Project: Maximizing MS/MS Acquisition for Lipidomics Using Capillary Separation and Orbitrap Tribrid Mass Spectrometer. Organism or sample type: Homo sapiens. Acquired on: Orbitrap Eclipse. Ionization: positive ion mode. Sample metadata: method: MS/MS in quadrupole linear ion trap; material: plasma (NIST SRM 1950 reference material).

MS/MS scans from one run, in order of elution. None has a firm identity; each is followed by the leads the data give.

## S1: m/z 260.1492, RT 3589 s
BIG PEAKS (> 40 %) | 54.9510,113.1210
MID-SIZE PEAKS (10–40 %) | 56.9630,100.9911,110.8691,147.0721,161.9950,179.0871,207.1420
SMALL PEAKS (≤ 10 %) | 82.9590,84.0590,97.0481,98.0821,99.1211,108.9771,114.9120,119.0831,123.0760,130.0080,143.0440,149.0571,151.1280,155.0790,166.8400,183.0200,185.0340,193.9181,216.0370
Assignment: Tentative composition C12H22NO5+. Much of the strong signal is not assigned to this ion.

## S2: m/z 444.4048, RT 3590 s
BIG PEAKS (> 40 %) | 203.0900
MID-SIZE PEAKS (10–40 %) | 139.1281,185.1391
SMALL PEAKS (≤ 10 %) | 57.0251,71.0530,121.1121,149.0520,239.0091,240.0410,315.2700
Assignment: Composition C26H54NO4+; not identified further. A better scan would help confirm this. Much of the strong signal is not assigned to this ion.

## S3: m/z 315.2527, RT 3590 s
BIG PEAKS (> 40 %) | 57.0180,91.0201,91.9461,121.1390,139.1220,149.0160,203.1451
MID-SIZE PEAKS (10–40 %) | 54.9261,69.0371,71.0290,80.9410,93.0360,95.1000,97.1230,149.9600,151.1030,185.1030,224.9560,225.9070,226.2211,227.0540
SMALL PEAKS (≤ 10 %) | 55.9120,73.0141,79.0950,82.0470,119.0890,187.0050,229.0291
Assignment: Tentative composition C18H35O4+. A better scan would help confirm this. Much of the strong signal is not assigned to this ion.

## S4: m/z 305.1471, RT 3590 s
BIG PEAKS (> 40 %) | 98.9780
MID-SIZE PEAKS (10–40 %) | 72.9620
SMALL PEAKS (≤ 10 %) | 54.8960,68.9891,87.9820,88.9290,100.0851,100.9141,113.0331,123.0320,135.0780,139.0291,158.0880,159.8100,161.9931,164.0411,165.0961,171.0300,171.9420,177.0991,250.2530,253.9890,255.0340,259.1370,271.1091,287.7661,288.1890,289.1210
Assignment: Tentative composition C14H22N2NaO4+. A better scan would help confirm this. Much of the strong signal is not assigned to this ion.

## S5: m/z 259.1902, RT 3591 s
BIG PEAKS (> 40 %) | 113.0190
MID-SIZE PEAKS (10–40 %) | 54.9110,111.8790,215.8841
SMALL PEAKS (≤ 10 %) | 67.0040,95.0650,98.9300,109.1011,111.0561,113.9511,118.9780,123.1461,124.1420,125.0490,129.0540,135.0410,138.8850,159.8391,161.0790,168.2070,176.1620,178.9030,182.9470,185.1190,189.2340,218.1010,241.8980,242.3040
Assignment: Tentative composition C14H27O4+. Much of the strong signal is not assigned to this ion.

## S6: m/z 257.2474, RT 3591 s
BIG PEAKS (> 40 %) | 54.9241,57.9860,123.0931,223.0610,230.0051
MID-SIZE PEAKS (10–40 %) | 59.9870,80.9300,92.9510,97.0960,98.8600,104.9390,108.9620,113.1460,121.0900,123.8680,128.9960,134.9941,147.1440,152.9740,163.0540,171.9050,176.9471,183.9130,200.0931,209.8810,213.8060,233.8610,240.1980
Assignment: Tentative composition C16H33O2+. Much of the strong signal is not assigned to this ion.

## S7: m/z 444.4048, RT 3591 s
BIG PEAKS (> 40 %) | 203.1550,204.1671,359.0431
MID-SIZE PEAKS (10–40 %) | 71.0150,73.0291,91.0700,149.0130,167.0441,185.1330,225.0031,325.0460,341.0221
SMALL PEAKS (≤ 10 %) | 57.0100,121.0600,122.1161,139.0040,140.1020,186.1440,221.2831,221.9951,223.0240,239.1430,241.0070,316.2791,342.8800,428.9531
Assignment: Tentative composition C26H54NO4+. Much of the strong signal is not assigned to this ion.

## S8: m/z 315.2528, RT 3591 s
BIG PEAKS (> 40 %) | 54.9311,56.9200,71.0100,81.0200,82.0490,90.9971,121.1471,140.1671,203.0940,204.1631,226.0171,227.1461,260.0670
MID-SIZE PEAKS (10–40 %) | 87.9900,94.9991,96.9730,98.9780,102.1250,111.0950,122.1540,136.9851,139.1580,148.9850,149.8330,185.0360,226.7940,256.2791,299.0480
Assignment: Tentative composition C18H35O4+. A better scan would help confirm this. Much of the strong signal is not assigned to this ion.

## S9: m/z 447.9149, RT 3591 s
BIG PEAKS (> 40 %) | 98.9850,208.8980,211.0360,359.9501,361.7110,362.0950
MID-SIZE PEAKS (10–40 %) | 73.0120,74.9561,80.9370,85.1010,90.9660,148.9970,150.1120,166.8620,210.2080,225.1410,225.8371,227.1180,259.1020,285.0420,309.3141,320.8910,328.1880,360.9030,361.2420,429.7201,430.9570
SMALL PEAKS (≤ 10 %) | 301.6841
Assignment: Formula: undetermined. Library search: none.

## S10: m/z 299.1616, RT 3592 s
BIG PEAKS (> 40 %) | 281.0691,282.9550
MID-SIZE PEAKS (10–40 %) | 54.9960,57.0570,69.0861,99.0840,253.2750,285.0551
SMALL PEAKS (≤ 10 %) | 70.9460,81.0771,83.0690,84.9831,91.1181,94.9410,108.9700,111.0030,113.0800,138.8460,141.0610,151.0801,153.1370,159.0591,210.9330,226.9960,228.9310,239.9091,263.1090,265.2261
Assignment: Tentative composition C17H24NaO3+. This ion alone may not settle the call.

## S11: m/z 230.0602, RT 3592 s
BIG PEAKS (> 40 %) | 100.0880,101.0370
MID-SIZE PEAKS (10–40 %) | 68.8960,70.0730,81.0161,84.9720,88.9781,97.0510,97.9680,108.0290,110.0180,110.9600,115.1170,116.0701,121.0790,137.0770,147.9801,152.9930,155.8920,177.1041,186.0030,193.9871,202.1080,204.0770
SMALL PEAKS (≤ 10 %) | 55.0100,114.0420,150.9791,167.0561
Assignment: Formula: undetermined. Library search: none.

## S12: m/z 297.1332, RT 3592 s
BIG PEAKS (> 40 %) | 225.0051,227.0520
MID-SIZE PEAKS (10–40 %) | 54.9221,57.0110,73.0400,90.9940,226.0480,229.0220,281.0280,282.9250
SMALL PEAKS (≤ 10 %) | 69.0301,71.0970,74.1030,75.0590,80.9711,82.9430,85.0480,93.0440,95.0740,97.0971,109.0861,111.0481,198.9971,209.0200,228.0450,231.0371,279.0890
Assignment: Formula: undetermined. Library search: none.

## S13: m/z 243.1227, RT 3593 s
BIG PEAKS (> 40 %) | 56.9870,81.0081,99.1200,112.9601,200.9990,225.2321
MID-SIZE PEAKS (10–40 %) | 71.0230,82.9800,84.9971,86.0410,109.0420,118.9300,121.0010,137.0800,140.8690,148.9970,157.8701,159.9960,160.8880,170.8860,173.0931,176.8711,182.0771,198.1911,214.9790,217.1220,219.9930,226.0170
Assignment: Tentative composition C12H19O5+. This ion alone may not settle the call. Much of the strong signal is not assigned to this ion.

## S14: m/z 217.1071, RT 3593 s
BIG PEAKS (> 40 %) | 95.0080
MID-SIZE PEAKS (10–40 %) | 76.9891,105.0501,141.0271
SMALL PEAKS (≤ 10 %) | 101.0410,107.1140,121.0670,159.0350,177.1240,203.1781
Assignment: Tentative composition C10H17O5+. This ion alone may not settle the call. Much of the strong signal is not assigned to this ion.

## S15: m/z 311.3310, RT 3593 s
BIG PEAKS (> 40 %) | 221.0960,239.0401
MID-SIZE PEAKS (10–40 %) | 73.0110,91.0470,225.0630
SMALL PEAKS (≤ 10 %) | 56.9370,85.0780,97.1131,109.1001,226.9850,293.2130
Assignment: Likely siloxane background ion. A better scan would help confirm this.

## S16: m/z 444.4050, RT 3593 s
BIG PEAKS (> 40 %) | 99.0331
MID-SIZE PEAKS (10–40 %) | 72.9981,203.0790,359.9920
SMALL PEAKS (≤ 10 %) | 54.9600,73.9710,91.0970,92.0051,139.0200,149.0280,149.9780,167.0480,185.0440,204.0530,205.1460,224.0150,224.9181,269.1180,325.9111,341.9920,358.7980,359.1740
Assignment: Tentative composition C26H54NO4+. A better scan would help confirm this. Much of the strong signal is not assigned to this ion.

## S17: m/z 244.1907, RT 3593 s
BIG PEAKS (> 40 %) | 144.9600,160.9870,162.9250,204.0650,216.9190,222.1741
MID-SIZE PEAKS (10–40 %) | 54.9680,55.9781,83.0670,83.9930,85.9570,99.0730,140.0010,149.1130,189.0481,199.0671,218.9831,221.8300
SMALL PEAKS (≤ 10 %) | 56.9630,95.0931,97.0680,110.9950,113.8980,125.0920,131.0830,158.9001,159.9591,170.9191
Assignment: Tentative composition C13H26NO3+. Much of the strong signal is not assigned to this ion.

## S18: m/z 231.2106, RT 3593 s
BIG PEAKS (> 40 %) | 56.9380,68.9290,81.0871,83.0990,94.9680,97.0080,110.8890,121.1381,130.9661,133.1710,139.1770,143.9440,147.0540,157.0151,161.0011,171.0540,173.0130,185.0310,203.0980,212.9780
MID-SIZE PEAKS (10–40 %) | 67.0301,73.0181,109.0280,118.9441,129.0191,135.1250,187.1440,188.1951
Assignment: Formula: undetermined. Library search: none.

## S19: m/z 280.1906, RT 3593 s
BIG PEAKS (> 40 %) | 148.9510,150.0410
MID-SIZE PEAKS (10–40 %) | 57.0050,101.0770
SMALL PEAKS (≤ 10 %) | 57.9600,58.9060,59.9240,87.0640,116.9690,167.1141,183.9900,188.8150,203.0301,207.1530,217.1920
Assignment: Tentative composition C16H26NO3+. Much of the strong signal is not assigned to this ion.
